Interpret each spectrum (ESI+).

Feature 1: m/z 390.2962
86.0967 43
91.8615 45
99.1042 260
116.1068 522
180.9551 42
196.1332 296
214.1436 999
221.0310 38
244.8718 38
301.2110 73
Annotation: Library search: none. Formula candidates: C19H40N3O5+, score 0.52. Top candidate: [M+H]+ of C19H39N3O5. If C19H40N3O5+: fragment formulas: 301.2110 C15H29N2O4+, 214.1436 C11H20NO3+, 196.1332 C11H18NO2+, 116.1068 C6H14NO+, 86.0967 C5H12N+. Eluted at 144 s.

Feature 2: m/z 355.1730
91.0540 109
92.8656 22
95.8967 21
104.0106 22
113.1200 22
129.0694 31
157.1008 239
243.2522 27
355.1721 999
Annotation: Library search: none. Formula candidates: C18H27O7+, score 0.09. Low-mass fragments fit 157.1008 C12H13+, 129.0694 C10H9+, 91.0540 C7H7+. Commonly read as 91.0540 (benzyl or tropylium), though other structures fit. Eluted at 146 s.

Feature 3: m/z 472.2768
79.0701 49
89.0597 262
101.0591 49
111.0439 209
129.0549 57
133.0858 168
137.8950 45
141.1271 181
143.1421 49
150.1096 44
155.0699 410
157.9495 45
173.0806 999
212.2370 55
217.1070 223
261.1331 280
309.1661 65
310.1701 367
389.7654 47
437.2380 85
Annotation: [M+NH4]+ of C20H38O11; a weak lead is O=C(O)CCCCC(=O)OCCOCCOCCOCCOCCOCCOCCO or something close to it. Eluted at 156 s.
Fragment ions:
- 89.0597: C4H9O2+
- 101.0591: C5H9O2+
- 111.0439: C6H7O2+
- 129.0549: C6H9O3+
- 133.0858: C6H13O3+
- 141.1271: C9H17O+
- 143.1421: C9H19O+
- 155.0699: C8H11O3+
- 173.0806: C8H13O4+
- 212.2370: C14H30N+
- 217.1070: C10H17O5+
- 437.2380: C20H37O10+ (loss of H2O + NH3)
Chance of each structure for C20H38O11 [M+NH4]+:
- 0.42 O=C(O)CCCCC(=O)OCCOCCOCCOCCOCCOCCOCCO
- 0.58 other

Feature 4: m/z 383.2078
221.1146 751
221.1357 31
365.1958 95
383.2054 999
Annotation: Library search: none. Formula candidates: C21H27N4O3+, score 0.36. Mass differences fit H2O to 365.1958. Eluted at 163 s.

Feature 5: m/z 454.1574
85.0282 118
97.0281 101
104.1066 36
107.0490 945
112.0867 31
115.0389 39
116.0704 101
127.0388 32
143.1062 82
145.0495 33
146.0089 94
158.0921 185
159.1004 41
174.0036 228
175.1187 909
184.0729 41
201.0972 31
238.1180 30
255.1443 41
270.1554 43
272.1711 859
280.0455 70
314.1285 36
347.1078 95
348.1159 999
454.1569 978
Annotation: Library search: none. No confident formula. Low-mass fragments fit 158.0921 C6H12N3O2+, 116.0704 C5H10NO2+, 107.0490 C7H7O+, 85.0282 C4H5O2+. Eluted at 163 s.

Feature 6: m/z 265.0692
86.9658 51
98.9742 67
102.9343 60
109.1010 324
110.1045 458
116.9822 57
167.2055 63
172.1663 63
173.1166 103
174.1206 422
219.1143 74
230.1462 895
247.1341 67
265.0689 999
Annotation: The ion is C12H10N4NaO2+. This ion alone may not settle the call. Much of the strong signal is not assigned to this ion. Eluted at 163 s.

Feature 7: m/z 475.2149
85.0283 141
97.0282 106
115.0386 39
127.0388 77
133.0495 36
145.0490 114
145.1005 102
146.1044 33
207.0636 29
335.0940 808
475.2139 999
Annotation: Ion formula probably C20H36NaO11+. Eluted at 165 s.
Fragment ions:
- 85.0283: C4H5O2+
- 97.0282: C5H5O2+
- 115.0386: C5H7O3+
- 127.0388: C6H7O3+
- 133.0495: C5H9O4+
- 145.0490: C6H9O4+
- 145.1005: C11H13+
- 335.0940: C11H20NaO10+
- 475.2139: C20H36NaO11+ (precursor)

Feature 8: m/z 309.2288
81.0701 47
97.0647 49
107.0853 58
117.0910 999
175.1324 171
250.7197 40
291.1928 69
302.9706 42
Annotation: Ion formula probably C15H33O6+. Eluted at 168 s.
Fragment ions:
- 81.0701: C6H9+
- 97.0647: C6H9O+
- 107.0853: C8H11+
- 117.0910: C6H13O2+
- 175.1324: C9H19O3+
Chance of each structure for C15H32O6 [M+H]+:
- 0.16 PPG (5), CC(O)COC(C)COC(C)COC(C)COC(C)CO
- 0.84 other

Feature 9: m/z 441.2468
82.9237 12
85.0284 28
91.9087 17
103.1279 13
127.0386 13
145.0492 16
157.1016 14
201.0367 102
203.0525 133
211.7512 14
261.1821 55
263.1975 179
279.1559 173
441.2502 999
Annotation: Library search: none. Formula candidates: C21H38NaO8+, score 0.10. Mass differences fit C6H12O6 to 261.1821. Low-mass fragments fit 157.1016 C12H13+, 85.0284 C4H5O2+. Eluted at 170 s.

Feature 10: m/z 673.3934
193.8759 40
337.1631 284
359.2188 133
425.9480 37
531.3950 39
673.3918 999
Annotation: The ion is C36H58NaO10+. A better scan would help confirm this. Eluted at 181 s.
Fragment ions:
- 359.2188: C20H32NaO4+
- 673.3918: C36H58NaO10+ (precursor)

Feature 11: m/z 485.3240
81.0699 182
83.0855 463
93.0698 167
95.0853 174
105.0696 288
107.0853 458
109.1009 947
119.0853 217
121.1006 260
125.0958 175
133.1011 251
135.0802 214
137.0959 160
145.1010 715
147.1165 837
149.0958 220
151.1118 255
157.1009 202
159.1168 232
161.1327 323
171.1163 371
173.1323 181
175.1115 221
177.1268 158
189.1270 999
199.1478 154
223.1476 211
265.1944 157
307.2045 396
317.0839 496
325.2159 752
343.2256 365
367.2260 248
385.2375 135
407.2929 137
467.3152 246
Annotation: C30H45O5+; most likely C30H44O5 as [M+H]+. No structure assigned. Likely class: Steroids and steroid derivatives. Eluted at 193 s.
Fragment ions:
- 81.0699: C6H9+
- 83.0855: C6H11+
- 93.0698: C7H9+
- 95.0853: C7H11+
- 105.0696: C8H9+
- 107.0853: C8H11+
- 109.1009: C8H13+
- 119.0853: C9H11+
- 121.1006: C9H13+
- 125.0958: C8H13O+
- 133.1011: C10H13+
- 135.0802: C9H11O+
- 137.0959: C9H13O+
- 145.1010: C11H13+
- 147.1165: C11H15+
- 149.0958: C10H13O+
- 151.1118: C10H15O+
- 157.1009: C12H13+
- 159.1168: C12H15+
- 161.1327: C12H17+
- 171.1163: C13H15+
- 173.1323: C13H17+
- 175.1115: C12H15O+
- 177.1268: C12H17O+
- 189.1270: C13H17O+
- 199.1478: C15H19+
- 223.1476: C17H19+
- 265.1944: C20H25+
- 307.2045: C22H27O+
- 325.2159: C22H29O2+
- 343.2256: C22H31O3+
- 367.2260: C24H31O3+
- 385.2375: C24H33O4+
- 407.2929: C28H39O2+ (loss of C2H6O3)
- 467.3152: C30H43O4+ (loss of H2O)
Chance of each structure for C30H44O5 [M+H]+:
- 0.15 CC(C)=CC1CC(C)(O)C2C(CC3(C)C4CC=C5C(CC(O)C(=O)C5(C)C)C4(C)C(=O)CC23C)O1
- 0.10 CC1C(=O)CC(C(C)(C)O)OC2CC3(C)C4CC=C5C(CC(=O)CC5(C)C)C4(C)C(=O)CC3(C)C21
- 0.07 CC(C)=CC1COC2CC3(C)C4CC=C5C(CC(=O)C(O)C5(C)C)C4(C)C(=O)CC3(C)C2C1(C)O
- 0.68 other

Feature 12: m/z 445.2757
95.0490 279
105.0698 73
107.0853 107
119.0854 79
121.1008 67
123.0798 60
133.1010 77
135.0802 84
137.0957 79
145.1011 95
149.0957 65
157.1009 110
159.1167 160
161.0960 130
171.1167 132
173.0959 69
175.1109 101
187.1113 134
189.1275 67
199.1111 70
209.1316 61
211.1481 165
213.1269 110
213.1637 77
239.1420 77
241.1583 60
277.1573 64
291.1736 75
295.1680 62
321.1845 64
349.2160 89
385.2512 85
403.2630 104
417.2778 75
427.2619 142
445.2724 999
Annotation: Ion formula probably C30H37O3+. This ion alone may not settle the call. Eluted at 223 s.
Fragment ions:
- 95.0490: C6H7O+
- 105.0698: C8H9+
- 107.0853: C8H11+
- 119.0854: C9H11+
- 121.1008: C9H13+
- 123.0798: C8H11O+
- 133.1010: C10H13+
- 135.0802: C9H11O+
- 137.0957: C9H13O+
- 145.1011: C11H13+
- 149.0957: C10H13O+
- 157.1009: C12H13+
- 159.1167: C12H15+
- 161.0960: C11H13O+
- 171.1167: C13H15+
- 173.0959: C12H13O+
- 175.1109: C12H15O+
- 187.1113: C13H15O+
- 189.1275: C13H17O+
- 199.1111: C14H15O+
- 209.1316: C16H17+
- 211.1481: C16H19+
- 213.1269: C15H17O+
- 213.1637: C16H21+
- 239.1420: C17H19O+
- 241.1583: C17H21O+
- 277.1573: C20H21O+
- 291.1736: C21H23O+
- 295.1680: C20H23O2+
- 321.1845: C22H25O2+
- 349.2160: C24H29O2+ (loss of C6H8O)
- 385.2512: C28H33O+ (loss of C2H4O2)
- 403.2630: C28H35O2+ (loss of C2H2O)
- 417.2778: C29H37O2+ (loss of CO)
- 427.2619: C30H35O2+ (loss of H2O)
- 445.2724: C30H37O3+ (precursor)

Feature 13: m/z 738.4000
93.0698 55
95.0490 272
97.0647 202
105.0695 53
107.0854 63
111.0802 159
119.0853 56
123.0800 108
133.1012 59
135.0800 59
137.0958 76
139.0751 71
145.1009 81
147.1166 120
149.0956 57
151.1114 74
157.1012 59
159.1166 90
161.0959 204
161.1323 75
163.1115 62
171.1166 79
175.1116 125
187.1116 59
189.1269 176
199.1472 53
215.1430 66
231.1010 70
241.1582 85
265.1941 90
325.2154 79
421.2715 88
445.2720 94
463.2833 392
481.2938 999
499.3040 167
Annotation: [M+NH4]+ of C38H56O13; probably Cucurbitacin B 2-O-beta-D-glucoside, CC(=O)OC(C)(C)C=CC(=O)C(C)(O)C1C(O)CC2(C)C3CC=C4C(CC(OC5OC(CO)C(O)C(O)C5O)C(=O)C4(C)C)C3(C)C(=O)CC12C or a near isomer. Likely class: Steroids and steroid derivatives. Eluted at 225 s.
Fragment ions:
- 93.0698: C7H9+
- 95.0490: C6H7O+
- 97.0647: C6H9O+
- 105.0695: C8H9+
- 107.0854: C8H11+
- 111.0802: C7H11O+
- 119.0853: C9H11+
- 123.0800: C8H11O+
- 133.1012: C10H13+
- 135.0800: C9H11O+
- 137.0958: C9H13O+
- 139.0751: C8H11O2+
- 145.1009: C11H13+
- 147.1166: C11H15+
- 149.0956: C10H13O+
- 151.1114: C10H15O+
- 157.1012: C12H13+
- 159.1166: C12H15+
- 161.0959: C11H13O+
- 161.1323: C12H17+
- 163.1115: C11H15O+
- 171.1166: C13H15+
- 175.1116: C12H15O+
- 187.1116: C13H15O+
- 189.1269: C13H17O+
- 199.1472: C15H19+
- 215.1430: C15H19O+
- 231.1010: C14H15O3+
- 241.1582: C17H21O+
- 265.1941: C20H25+
- 325.2154: C22H29O2+
- 421.2715: C28H37O3+
- 481.2938: C30H41O5+
- 499.3040: C30H43O6+
Chance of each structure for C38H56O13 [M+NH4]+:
- 0.72 Cucurbitacin B 2-O-beta-D-glucoside, CC(=O)OC(C)(C)C=CC(=O)C(C)(O)C1C(O)CC2(C)C3CC=C4C(CC(OC5OC(CO)C(O)C(O)C5O)C(=O)C4(C)C)C3(C)C(=O)CC12C
- 0.08 CC(=O)OC(C)(C)C=CC(=O)C(C)(O)C1C(OC2OC(CO)C(O)C(O)C2O)CC2(C)C3CC=C4C(CC(O)C(=O)C4(C)C)C3(C)C(=O)CC12C
- 0.20 other

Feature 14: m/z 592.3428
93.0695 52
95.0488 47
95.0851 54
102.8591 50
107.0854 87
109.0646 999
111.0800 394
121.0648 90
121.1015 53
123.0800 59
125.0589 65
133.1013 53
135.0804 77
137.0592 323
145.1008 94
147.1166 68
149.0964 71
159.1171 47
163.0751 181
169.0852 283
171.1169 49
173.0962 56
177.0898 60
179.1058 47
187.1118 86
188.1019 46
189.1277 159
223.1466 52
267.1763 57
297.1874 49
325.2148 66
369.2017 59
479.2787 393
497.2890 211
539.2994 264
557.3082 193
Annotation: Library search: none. Formula candidates: C39H46NO4+, score 0.15. Low-mass fragments fit 149.0964 C10H13O+, 147.1166 C11H15+, 145.1008 C11H13+, 135.0804 C9H11O+, 133.1013 C10H13+, 121.1015 C9H13+, 121.0648 C8H9O+, 109.0646 C7H9O+, 107.0854 C8H11+, 95.0851 C7H11+, 93.0695 C7H9+. Eluted at 226 s.

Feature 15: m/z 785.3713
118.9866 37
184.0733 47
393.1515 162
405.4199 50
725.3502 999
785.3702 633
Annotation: C40H58NaO14+; most likely C40H58O14 as [M+Na]+. No structure assigned. Likely class: Steroids and steroid derivatives. This ion alone may not settle the call. Eluted at 240 s.
Fragment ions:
- 393.1515: C18H26NaO8+
- 725.3502: C38H54NaO12+ (loss of C2H4O2)
- 785.3702: C40H58NaO14+ (precursor)

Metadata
Species: Cucumis melo
Instrument: Q Exactive
Material: root, start section
Time: 5 days
Treatment: Bacillus velezensis FZB42
Genotype: FZB42 bmyA mutant
Project: bacterized roots
